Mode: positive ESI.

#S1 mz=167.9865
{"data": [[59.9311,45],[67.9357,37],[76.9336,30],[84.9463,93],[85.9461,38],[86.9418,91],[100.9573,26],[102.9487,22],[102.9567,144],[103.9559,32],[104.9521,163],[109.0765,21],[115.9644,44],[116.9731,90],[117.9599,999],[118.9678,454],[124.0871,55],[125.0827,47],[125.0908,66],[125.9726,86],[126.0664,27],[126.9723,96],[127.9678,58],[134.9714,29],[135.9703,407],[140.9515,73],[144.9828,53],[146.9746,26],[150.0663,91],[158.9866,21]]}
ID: Likely inorganic or metal-containing ion. Confidence 0.80. Eluted at 6.0 min.

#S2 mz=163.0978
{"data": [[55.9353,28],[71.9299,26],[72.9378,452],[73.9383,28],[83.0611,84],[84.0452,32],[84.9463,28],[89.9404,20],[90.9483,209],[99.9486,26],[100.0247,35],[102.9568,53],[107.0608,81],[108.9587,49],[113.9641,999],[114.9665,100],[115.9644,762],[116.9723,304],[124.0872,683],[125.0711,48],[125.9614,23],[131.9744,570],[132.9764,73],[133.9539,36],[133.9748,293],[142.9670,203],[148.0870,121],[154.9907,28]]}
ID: Tentative composition C8H11N4+. The call may need more than this one scan. Much of the strong signal is not assigned to this ion. Eluted at 14.1 min.

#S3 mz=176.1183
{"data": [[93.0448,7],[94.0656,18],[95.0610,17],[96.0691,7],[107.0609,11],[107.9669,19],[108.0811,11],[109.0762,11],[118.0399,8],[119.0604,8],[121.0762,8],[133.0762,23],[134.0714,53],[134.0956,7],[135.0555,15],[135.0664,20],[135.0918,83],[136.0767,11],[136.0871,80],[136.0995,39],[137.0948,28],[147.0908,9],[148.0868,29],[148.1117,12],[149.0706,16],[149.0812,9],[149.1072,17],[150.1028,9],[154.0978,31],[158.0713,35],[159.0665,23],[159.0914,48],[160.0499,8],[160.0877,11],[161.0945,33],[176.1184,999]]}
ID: Composition C10H14N3+; not identified further. A better scan would help confirm this. Confidence 0.96. Eluted at 13.8 min.
Peaks:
  176.1184 C10H14N3+ (precursor)
  160.0877 C9H10N3+ (loss of CH4)
  159.0914 C10H11N2+ (loss of NH3)
  150.1028 C8H12N3+ (loss of C2H2)
  149.1072 C9H13N2+ (loss of HCN)
  148.0868 C8H10N3+ (loss of C2H4)
  137.0948 C7H11N3+•
  136.0995 C8H12N2+•
  136.0871 C7H10N3+ (loss of C3H4)
  135.0918 C8H11N2+ (loss of C2H3N)
  134.0714 C7H8N3+ (loss of C3H6)
  133.0762 C8H9N2+ (loss of C2H5N)
  121.0762 C7H9N2+ (loss of C3H5N)
  119.0604 C7H7N2+ (loss of C3H7N)
  118.0399 C6H4N3+ (loss of C4H10)
  109.0762 C6H9N2+ (loss of C4H5N)
  108.0811 C7H10N+ (loss of C3H4N2)
  107.0609 C6H7N2+ (loss of C4H7N)
  95.0610 C5H7N2+ (loss of C5H7N)
  94.0656 C6H8N+ (loss of C4H6N2)
  93.0448 C5H5N2+ (loss of C5H9N)

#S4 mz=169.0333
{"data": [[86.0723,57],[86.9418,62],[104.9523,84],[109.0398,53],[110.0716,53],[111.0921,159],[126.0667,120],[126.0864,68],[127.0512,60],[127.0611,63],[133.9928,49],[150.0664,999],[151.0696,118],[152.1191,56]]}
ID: Unassigned. Eluted at 3.1 min.

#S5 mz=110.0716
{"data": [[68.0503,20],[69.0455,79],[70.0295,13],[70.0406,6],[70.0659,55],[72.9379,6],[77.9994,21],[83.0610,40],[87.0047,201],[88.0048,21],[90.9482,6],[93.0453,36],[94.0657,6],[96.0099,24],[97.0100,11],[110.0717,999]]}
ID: Tentative composition C5H8N3+. Eluted at 5.8 min.

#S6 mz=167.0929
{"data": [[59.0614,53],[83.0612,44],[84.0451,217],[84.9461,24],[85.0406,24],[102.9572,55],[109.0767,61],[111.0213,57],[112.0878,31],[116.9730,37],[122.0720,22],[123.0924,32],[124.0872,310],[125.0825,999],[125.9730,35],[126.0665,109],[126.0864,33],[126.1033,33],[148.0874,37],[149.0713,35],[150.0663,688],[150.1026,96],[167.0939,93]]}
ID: Ion C7H11N4O+, likely [M+H]+ of C7H10N4O; structure open. Confidence 0.85. Eluted at 2.9 min.
Structure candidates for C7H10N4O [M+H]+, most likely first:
  N-(2-amino-6-methylpyrimidin-4-yl)acetamide, CC(=O)Nc1cc(C)nc(N)n1: 0.12
  CC(=O)Nc1nc(C)nc(C)n1 (in silico): 0.07
  other: 0.81
Peaks:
  167.0939 C7H11N4O+ (precursor)
  150.0663 C7H8N3O+ (loss of NH3)
  126.0665 C5H8N3O+ (loss of C2H3N)
  125.0825 C5H9N4+ (loss of C2H2O)
  124.0872 C6H10N3+ (loss of HNCO)
  109.0767 C6H9N2+ (loss of CH2N2O)
  84.0451 C4H6NO+ (loss of C3H5N3)
  83.0612 C4H7N2+ (loss of C3H4N2O)
  59.0614 C2H7N2+ (loss of C5H4N2O)

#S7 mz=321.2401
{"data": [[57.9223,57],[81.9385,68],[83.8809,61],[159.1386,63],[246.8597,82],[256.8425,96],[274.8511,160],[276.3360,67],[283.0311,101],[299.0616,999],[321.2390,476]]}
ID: Likely siloxane background ion. Confidence 0.95. Eluted at 2.5 min.

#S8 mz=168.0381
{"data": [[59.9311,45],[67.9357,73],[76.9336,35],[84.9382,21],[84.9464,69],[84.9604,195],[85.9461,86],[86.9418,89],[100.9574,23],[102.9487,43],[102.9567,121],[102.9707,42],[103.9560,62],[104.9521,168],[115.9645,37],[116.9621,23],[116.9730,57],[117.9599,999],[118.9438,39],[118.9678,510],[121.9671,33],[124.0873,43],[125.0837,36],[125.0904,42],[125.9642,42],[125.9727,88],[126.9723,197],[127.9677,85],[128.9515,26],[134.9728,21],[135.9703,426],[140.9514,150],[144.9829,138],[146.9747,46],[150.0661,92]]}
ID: Likely inorganic or metal-containing ion. Confidence 0.80. Eluted at 14.0 min.

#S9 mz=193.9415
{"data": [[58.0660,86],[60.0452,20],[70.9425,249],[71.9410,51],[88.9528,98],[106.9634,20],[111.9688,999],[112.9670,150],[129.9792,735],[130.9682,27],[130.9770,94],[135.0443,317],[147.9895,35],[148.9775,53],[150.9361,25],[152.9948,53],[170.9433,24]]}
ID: Likely inorganic or metal-containing ion. Confidence 0.80. Eluted at 10.3 min.

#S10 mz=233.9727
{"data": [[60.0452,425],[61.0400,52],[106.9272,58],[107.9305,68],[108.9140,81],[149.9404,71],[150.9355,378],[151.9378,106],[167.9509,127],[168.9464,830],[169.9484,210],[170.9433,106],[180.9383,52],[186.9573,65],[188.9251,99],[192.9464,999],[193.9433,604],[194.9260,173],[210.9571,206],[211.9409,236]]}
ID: Likely inorganic or metal-containing ion. Confidence 0.80. Eluted at 2.2 min.

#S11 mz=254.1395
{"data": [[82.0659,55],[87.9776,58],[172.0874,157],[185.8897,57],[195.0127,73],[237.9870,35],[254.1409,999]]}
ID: Fragments with one fitting formula: 172.0874 C10H10N3+, 82.0659 C5H8N+. Eluted at 5.8 min.

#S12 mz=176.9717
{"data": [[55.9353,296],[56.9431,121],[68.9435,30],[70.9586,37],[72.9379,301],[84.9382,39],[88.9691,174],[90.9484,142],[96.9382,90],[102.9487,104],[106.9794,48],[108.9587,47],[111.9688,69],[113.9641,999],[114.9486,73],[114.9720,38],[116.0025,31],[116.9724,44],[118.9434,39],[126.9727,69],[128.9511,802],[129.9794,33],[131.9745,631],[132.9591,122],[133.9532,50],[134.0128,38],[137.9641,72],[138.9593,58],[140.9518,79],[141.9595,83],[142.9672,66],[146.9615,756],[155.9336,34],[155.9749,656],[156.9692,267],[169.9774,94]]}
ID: Likely inorganic or metal-containing ion. Confidence 0.80. Eluted at 6.3 min.

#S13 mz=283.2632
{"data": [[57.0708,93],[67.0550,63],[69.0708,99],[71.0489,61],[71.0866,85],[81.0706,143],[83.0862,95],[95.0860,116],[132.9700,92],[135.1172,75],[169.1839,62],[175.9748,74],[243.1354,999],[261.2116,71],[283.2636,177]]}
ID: Ion C18H35O2+, likely [M+H]+ of C18H34O2; structure open. Much of the strong signal is not assigned to this ion. Eluted at 10.5 min.

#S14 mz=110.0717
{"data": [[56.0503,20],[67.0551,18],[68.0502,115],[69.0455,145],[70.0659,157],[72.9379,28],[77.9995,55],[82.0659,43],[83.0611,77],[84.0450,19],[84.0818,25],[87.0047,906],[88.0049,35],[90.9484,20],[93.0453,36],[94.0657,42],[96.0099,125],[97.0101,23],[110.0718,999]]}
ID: Ion C5H8N3+, likely [M+H]+ of C5H7N3; structure open. Eluted at 10.8 min.

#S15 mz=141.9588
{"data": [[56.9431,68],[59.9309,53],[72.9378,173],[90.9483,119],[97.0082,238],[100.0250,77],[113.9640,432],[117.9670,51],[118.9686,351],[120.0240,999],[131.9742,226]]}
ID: Likely inorganic or metal-containing ion. Confidence 0.80. Eluted at 0.9 min.

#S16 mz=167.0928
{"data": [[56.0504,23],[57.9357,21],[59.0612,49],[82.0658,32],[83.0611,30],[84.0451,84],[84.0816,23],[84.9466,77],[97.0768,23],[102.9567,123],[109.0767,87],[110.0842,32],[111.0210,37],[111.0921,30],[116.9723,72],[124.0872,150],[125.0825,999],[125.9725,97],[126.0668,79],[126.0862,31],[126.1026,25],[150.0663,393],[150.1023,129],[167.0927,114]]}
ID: Ion C7H11N4O+, likely [M+H]+ of C7H10N4O; structure open. Confidence 0.84. Eluted at 3.9 min.
Structure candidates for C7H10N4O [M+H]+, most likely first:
  N-(2-amino-6-methylpyrimidin-4-yl)acetamide, CC(=O)Nc1cc(C)nc(N)n1: 0.12
  CC(=O)Nc1nc(C)nc(C)n1 (in silico): 0.07
  other: 0.81
Peaks:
  167.0927 C7H11N4O+ (precursor)
  150.0663 C7H8N3O+ (loss of NH3)
  126.0668 C5H8N3O+ (loss of C2H3N)
  125.0825 C5H9N4+ (loss of C2H2O)
  124.0872 C6H10N3+ (loss of HNCO)
  109.0767 C6H9N2+ (loss of CH2N2O)
  84.0451 C4H6NO+ (loss of C3H5N3)
  59.0612 C2H7N2+ (loss of C5H4N2O)

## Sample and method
Mass spectrometer: Q Exactive
Sample: method: C18 RP UHPLC, Q Exactive, positive mode; run type: blank
Dataset: Lab Serum Samples 11122019
Keywords: Mouse, serum
